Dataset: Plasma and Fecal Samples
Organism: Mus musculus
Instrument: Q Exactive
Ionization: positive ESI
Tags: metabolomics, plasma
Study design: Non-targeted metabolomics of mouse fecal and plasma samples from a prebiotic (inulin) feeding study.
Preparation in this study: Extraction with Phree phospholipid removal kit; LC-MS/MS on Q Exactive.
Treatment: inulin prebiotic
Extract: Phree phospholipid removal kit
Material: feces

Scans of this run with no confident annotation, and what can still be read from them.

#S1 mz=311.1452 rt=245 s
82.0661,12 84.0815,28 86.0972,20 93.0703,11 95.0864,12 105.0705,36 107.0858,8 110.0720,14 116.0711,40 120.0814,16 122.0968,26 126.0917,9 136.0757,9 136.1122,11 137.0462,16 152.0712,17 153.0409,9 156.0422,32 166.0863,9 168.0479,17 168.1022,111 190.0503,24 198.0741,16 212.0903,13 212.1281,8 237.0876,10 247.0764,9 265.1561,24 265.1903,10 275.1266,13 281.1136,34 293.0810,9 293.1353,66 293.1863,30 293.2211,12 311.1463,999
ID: Precursor loses H2O to 293.1353. Formula candidates: C11H23N2O8+, score 0.50. The first would be C11H22N2O8 as [M+H]+. If C11H23N2O8+: fragments: 293.1353 C11H21N2O7+, 168.1022 C9H14NO2+, 166.0863 C9H12NO2+, 152.0712 C8H10NO2+, 136.1122 C9H14N+, 136.0757 C8H10NO+, 126.0917 C7H12NO+, 122.0968 C8H12N+, 120.0814 C8H10N+, 116.0711 C5H10NO2+, 107.0858 C8H11+, 105.0705 C8H9+, 95.0864 C7H11+, 93.0703 C7H9+, 86.0972 C5H12N+, 84.0815 C5H10N+, 82.0661 C5H8N+. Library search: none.

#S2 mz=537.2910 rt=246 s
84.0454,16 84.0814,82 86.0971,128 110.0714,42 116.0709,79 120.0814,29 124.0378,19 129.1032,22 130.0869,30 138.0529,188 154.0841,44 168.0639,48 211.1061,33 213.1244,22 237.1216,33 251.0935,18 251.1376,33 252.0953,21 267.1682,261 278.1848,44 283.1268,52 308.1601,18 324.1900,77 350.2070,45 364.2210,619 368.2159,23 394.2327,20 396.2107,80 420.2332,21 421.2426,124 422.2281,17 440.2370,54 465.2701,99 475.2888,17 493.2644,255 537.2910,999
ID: Small ions: 116.0709 C5H10NO2+, 110.0714 C5H8N3+, 86.0971 C5H12N+, 84.0814 C5H10N+. Formula: undetermined. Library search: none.

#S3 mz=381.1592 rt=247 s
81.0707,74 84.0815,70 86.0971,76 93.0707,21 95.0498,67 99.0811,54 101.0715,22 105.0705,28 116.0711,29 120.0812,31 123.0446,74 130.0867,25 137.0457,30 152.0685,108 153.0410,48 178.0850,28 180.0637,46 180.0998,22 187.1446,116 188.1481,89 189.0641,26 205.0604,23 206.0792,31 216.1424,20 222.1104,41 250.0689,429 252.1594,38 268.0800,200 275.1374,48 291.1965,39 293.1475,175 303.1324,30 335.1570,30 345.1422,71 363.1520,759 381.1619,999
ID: Small ions: 123.0446 C7H7O2+, 99.0811 C6H11O+, 95.0498 C6H7O+, 86.0971 C5H12N+, 84.0815 C5H10N+, 81.0707 C6H9+. Formula: undetermined. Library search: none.

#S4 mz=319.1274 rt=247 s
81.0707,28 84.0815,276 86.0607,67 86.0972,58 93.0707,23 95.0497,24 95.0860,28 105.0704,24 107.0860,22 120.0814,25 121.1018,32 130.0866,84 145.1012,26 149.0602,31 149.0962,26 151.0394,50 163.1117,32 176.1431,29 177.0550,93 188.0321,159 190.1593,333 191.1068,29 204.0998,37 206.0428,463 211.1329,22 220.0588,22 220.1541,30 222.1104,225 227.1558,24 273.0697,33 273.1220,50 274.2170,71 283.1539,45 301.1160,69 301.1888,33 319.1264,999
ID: Likely formula C14H20N2O5 ([M+Na]+, ion C14H20N2NaO5+). This scan alone may not settle the call.
Peak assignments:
- 81.0707: C6H9+
- 84.0815: C5H10N+
- 86.0607: C4H8NO+
- 86.0972: C5H12N+
- 93.0707: C7H9+
- 95.0497: C6H7O+
- 95.0860: C7H11+
- 105.0704: C8H9+
- 107.0860: C8H11+
- 120.0814: C8H10N+
- 121.1018: C9H13+
- 130.0866: C6H12NO2+
- 145.1012: C11H13+
- 149.0602: C9H9O2+
- 149.0962: C10H13O+
- 151.0394: C8H7O3+
- 163.1117: C11H15O+
- 176.1431: C12H18N+
- 177.0550: C10H9O3+
- 188.0321: C8H7NNaO3+
- 191.1068: C12H15O2+
- 204.0998: C10H15NNaO2+
- 206.0428: C8H9NNaO4+
- 211.1329: C12H19O3+
- 220.0588: C9H11NNaO4+ (loss of C5H9NO)
- 222.1104: C10H17NNaO3+ (loss of C4H3NO2)
- 273.1220: C13H18N2NaO3+ (loss of CH2O2)
- 301.1160: C14H18N2NaO4+ (loss of H2O)
- 319.1264: precursor

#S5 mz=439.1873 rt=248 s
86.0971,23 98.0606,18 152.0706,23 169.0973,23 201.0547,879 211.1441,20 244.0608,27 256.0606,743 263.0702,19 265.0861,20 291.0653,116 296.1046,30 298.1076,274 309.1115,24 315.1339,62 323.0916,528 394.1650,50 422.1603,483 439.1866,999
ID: Likely formula C24H26N2O6 ([M+H]+, ion C24H27N2O6+).
Peak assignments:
- 201.0547: C12H9O3+
- 256.0606: C14H10NO4+
- 291.0653: C18H11O4+
- 298.1076: C17H16NO4+
- 315.1339: C17H19N2O4+
- 323.0916: C19H15O5+
- 394.1650: C23H24NO5+ (loss of CH3NO)
- 422.1603: C24H24NO6+ (loss of NH3)
- 439.1866: precursor

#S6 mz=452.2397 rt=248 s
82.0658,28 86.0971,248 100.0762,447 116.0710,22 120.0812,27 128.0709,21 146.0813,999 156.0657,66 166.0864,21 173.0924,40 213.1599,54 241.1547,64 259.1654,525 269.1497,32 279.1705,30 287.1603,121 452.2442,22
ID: Likely formula C22H33N3O7 ([M+H]+, ion C22H34N3O7+). Likely class: Carboxylic acids and derivatives.
Peak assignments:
- 86.0971: C5H12N+
- 100.0762: C5H10NO+
- 146.0813: C6H12NO3+
- 156.0657: C7H10NO3+
- 213.1599: C11H21N2O2+
- 241.1547: C12H21N2O3+
- 259.1654: C12H23N2O4+
- 287.1603: C13H23N2O5+
- 452.2442: precursor

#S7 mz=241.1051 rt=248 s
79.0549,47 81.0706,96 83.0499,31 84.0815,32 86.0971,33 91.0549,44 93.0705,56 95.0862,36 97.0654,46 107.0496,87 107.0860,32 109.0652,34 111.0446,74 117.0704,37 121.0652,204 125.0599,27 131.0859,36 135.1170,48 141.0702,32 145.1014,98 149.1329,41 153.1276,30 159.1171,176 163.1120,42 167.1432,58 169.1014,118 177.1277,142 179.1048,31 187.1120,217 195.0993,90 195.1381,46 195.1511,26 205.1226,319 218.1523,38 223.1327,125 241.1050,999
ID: Precursor loses CH2O2 to 195.0993. Small ions: 169.1014 C13H13+, 141.0702 C11H9+, 131.0859 C10H11+, 117.0704 C9H9+, 97.0654 C6H9O+, 95.0862 C7H11+, 91.0549 C7H7+, 86.0971 C5H12N+, 84.0815 C5H10N+, 83.0499 C5H7O+, 81.0706 C6H9+, 79.0549 C6H7+. Formula: undetermined. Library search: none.

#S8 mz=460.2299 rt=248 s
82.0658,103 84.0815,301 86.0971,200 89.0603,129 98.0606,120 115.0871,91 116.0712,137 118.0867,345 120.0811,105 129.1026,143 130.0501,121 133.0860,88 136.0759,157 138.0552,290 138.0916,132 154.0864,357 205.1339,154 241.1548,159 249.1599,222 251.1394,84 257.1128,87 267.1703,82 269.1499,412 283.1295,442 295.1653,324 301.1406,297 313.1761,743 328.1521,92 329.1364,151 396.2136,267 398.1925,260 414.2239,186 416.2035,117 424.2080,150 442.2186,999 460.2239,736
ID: Precursor loses CH2O2 to 414.2239, CH2O2 + H2O to 396.2136. Formula candidates: C20H34N3O9+, score 0.73. The first would be C20H33N3O9 as [M+H]+. If C20H34N3O9+: fragment formulas: 442.2186 C20H32N3O8+, 424.2080 C20H30N3O7+, 416.2035 C18H30N3O8+, 414.2239 C19H32N3O7+, 398.1925 C18H28N3O7+, 396.2136 C19H30N3O6+, 329.1364 C14H21N2O7+, 328.1521 C14H22N3O6+, 313.1761 C15H25N2O5+, 301.1406 C13H21N2O6+, 295.1653 C15H23N2O4+, 283.1295 C13H19N2O5+, 269.1499 C13H21N2O4+, 267.1703 C14H23N2O3+, 257.1128 C11H17N2O5+, 251.1394 C13H19N2O3+, 249.1599 C14H21N2O2+, 241.1548 C12H21N2O3+, 205.1339 C12H17N2O+, 154.0864 C8H12NO2+, 138.0916 C8H12NO+, 138.0552 C7H8NO2+, 136.0759 C8H10NO+, 133.0860 C6H13O3+, 130.0501 C5H8NO3+, 129.1026 C6H13N2O+, 120.0811 C8H10N+, 118.0867 C5H12NO2+, 116.0712 C5H10NO2+, 115.0871 C5H11N2O+, 98.0606 C5H8NO+, 89.0603 C4H9O2+, 86.0971 C5H12N+, 84.0815 C5H10N+, 82.0658 C5H8N+. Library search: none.
